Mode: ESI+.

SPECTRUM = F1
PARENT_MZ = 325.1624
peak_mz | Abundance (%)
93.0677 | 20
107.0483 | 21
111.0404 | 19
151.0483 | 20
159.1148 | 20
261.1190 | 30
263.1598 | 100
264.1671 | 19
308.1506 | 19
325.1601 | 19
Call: Ion formula probably C15H26NaO6+. Another ion of the same compound would help confirm this. Much of the strong signal is not assigned to this ion. It comes off at 197 s.

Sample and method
Species: Mus musculus
MS platform: maXis
Treatment: 6SL in drinking water
Time: day after treatment: d17
Method: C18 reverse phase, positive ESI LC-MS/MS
Material: feces
Treatment stage: Post-treatment
